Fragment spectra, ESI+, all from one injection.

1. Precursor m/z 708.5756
(528.498 | 100) C32H66NO4+, (262.216 | 58) C17H28NO+, (546.535 | 41), (530.541 | 12), (516.549 | 4) C36H70N+,
(264.207 | 3)
Assignment: Probably HexCer 36:2;O2, C42H79NO8, as [M+H-H2O]+. This scan alone may not settle the call. Observed at 43.6 min.

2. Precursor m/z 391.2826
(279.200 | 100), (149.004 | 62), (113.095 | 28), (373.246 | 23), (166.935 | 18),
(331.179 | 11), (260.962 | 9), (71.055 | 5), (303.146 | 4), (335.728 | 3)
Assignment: Ion formula probably C24H39O4+. Much of the strong signal is not assigned to this ion. Observed at 42.2 min.

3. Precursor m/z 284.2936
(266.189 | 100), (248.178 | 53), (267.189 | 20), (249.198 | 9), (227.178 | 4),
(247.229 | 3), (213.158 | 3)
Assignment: Ion formula probably C18H38NO+. Much of the strong signal is not assigned to this ion. Observed at 43.5 min.

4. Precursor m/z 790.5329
(649.518 | 100) C43H69O4+, (341.304 | 87) C21H41O3+, (365.246 | 49), (309.221 | 42) C22H29O+, (184.073 | 30) C5H15NO4P+,
(267.210 | 29) C20H27+, (790.535 | 27) precursor, (95.085 | 24) C7H11+, (291.210 | 22) C22H27+, (131.085 | 20) C10H11+,
(119.085 | 20) C9H11+, (93.070 | 20) C7H9+, (91.054 | 19) C7H7+, (143.085 | 18) C11H11+, (105.070 | 17) C8H9+,
(157.101 | 17) C12H13+, (145.101 | 17) C11H13+, (169.100 | 16) C13H13+
Assignment: Ion formula probably C45H77NO8P+. Observed at 43.5 min.

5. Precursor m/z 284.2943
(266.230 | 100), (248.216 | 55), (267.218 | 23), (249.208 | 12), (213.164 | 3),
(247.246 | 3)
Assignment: Ion formula probably C18H38NO+. Much of the strong signal is not assigned to this ion. Observed at 42.4 min.

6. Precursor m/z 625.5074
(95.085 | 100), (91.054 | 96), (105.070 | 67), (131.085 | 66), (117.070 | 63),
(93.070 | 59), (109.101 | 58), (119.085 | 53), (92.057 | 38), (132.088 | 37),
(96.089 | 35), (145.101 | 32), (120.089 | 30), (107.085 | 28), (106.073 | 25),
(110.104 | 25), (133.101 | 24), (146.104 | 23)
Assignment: Ion formula probably C41H67O4+. Observed at 43.0 min.

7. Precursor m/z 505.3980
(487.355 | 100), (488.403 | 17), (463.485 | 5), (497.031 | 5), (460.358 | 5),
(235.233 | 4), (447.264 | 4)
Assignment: Ion formula probably C30H53N2O4+. This scan alone may not settle the call. Much of the strong signal is not assigned to this ion. Observed at 42.6 min.

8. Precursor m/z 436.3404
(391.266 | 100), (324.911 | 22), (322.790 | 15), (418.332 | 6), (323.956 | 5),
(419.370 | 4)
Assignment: Ion formula probably C26H46NO4+. Much of the strong signal is not assigned to this ion. Observed at 42.9 min.

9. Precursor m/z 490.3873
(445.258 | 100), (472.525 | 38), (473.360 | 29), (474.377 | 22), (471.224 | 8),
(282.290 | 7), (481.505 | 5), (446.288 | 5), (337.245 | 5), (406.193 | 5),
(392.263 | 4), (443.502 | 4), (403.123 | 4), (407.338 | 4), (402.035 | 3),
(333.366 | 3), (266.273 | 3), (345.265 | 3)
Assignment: Ion formula probably C30H52NO4+. Much of the strong signal is not assigned to this ion. Observed at 42.8 min.

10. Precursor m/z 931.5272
(671.518 | 100), (746.524 | 16), (282.926 | 13), (649.555 | 9) C44H73O3+, (844.569 | 6)
Assignment: Likely formula C49H81O13P ([M+Na]+, ion C49H81NaO13P+). Likely class: Glycerophospholipids. This scan alone may not settle the call. Observed at 42.6 min.

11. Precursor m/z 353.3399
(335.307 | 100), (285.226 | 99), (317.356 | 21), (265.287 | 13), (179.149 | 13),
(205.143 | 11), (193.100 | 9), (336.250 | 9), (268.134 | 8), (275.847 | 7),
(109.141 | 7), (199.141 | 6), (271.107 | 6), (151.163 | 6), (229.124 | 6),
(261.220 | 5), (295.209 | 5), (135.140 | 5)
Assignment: Ion formula C23H45O2+; adduct and structure open. This scan alone may not settle the call. Observed at 42.7 min.

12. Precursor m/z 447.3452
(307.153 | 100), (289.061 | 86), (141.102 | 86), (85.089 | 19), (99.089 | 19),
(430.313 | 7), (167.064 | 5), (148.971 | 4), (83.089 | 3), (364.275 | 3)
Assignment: Ion formula probably C28H47O4+. This scan alone may not settle the call. Much of the strong signal is not assigned to this ion. Observed at 43.7 min.

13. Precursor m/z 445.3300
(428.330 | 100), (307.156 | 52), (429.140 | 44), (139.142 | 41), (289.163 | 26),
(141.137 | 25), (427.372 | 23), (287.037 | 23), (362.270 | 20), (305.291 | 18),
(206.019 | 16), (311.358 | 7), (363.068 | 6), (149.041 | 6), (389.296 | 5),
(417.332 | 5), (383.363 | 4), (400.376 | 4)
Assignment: Likely siloxane background ion. This scan alone may not settle the call. Observed at 42.4 min.

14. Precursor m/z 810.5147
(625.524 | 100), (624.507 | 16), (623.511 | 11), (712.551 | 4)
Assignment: Tentatively the lipid PS 38:6 (C44H74NO10P, [M+H]+). The selected precursor is its M+2 isotope peak. Observed at 43.6 min.

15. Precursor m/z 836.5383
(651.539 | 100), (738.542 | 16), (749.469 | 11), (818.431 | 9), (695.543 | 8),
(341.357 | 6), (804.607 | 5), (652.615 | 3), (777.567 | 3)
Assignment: Ion formula probably C46H79NO10P+. Observed at 43.5 min.

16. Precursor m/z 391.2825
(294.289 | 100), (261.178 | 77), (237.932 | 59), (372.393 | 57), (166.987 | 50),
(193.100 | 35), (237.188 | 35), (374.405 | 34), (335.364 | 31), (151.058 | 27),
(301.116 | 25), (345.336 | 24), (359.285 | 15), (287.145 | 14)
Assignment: Ion formula probably C24H39O4+. This scan alone may not settle the call. Much of the strong signal is not assigned to this ion. Observed at 43.2 min.

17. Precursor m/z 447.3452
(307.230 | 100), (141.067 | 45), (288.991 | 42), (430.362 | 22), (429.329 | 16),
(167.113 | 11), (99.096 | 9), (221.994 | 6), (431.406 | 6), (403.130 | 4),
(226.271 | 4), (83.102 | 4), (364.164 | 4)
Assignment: Ion formula probably C28H47O4+. Much of the strong signal is not assigned to this ion. Observed at 42.7 min.

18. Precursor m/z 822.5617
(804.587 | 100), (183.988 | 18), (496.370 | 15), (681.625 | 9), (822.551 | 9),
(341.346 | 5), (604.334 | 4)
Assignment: Ion formula probably C46H81NO9P+. This scan alone may not settle the call. Much of the strong signal is not assigned to this ion. Observed at 43.3 min.

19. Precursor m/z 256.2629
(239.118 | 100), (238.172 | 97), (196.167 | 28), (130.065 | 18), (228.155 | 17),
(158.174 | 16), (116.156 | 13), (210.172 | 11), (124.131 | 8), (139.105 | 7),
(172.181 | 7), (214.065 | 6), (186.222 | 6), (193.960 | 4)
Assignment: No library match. Formula: undetermined. Observed at 42.5 min.

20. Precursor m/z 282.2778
(282.279 | 100) precursor, (247.241 | 37) C18H31+ (loss of H2O + NH3), (265.252 | 33) C18H33O+ (loss of NH3), (97.101 | 16) C7H13+, (135.117 | 13) C10H15+,
(111.117 | 12) C8H15+, (114.091 | 11) C6H12NO+, (149.132 | 11) C11H17+, (95.085 | 11) C7H11+, (128.107 | 10) C7H14NO+,
(109.101 | 9) C8H13+, (121.101 | 8) C9H13+, (163.148 | 8), (142.122 | 6) C8H16NO+, (100.075 | 6) C5H10NO+,
(123.117 | 6) C9H15+, (111.080 | 6) C7H11O+, (125.096 | 6) C8H13O+
Assignment: Tentatively the lipid FA 18:1 amide (C18H35NO, [M+H]+). Observed at 43.4 min.

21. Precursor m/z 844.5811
(785.545 | 100) C47H78O7P+ (loss of C2H5NO), (659.645 | 78) C48H83+, (826.657 | 48), (788.501 | 41), (624.415 | 26) C38H59NO4P+,
(623.447 | 21) C39H62NO3P+•, (808.568 | 13), (408.315 | 10), (672.554 | 10) C42H74NO5+, (801.531 | 9),
(661.523 | 7), (664.529 | 7), (827.668 | 7), (732.476 | 6), (363.388 | 5),
(525.218 | 5), (651.571 | 4) C44H75O3+, (184.015 | 4) C7H7NO3P+
Assignment: Ion formula probably C49H83NO8P+. Observed at 43.8 min.

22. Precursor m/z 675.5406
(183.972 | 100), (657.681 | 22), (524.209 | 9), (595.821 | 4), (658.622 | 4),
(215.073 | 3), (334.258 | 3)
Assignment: Ion formula probably C37H76N2O6P+. Much of the strong signal is not assigned to this ion. Observed at 43.1 min.

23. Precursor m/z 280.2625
(280.263 | 100) precursor, (263.237 | 86) C18H31O+ (loss of NH3), (245.226 | 62) C18H29+ (loss of H2O + NH3), (109.101 | 16) C8H13+, (95.085 | 15) C7H11+,
(123.117 | 10) C9H15+, (149.132 | 9) C11H17+, (163.148 | 9) C12H19+, (165.163 | 9) C12H21+, (128.107 | 9) C7H14NO+,
(135.117 | 8) C10H15+, (114.091 | 8) C6H12NO+, (179.179 | 7) C13H23+, (161.132 | 7), (151.148 | 7) C11H19+,
(137.132 | 7) C10H17+, (121.101 | 7) C9H13+, (175.148 | 7)
Assignment: Probably FA 18:2 amide, C18H33NO, as [M+H]+. Observed at 42.2 min.

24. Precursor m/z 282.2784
(282.279 | 100) precursor, (247.242 | 38) C18H31+ (loss of H2O + NH3), (265.252 | 33) C18H33O+ (loss of NH3), (97.101 | 17) C7H13+, (135.117 | 13) C10H15+,
(114.091 | 12) C6H12NO+, (95.085 | 12) C7H11+, (111.117 | 12) C8H15+, (149.132 | 11) C11H17+, (128.107 | 10) C7H14NO+,
(109.101 | 9) C8H13+, (121.101 | 9) C9H13+, (100.076 | 8) C5H10NO+, (163.148 | 7), (142.122 | 7) C8H16NO+,
(123.117 | 6) C9H15+, (125.096 | 6) C8H13O+, (139.111 | 6) C9H15O+
Assignment: Tentatively the lipid FA 18:1 amide (C18H35NO, [M+H]+). Observed at 42.4 min.

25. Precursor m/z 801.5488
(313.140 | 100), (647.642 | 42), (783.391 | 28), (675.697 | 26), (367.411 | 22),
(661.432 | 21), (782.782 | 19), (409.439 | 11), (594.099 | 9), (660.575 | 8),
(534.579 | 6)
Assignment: Ion formula probably C48H73N4O6+. This ion alone may not settle the call. Observed at 43.7 min.

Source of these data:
Organism or sample type: Mus musculus
Mass spectrometer: LTQ Orbitrap Velos
This injection: strain: C57BL/6J; time: 2 days; method: LC-MS/MS lipidomics, positive mode, C18 150 mm; treatment: mock (PBS); extract: MPLEx chloroform/methanol, lipid phase; material: brain cortex
Dataset: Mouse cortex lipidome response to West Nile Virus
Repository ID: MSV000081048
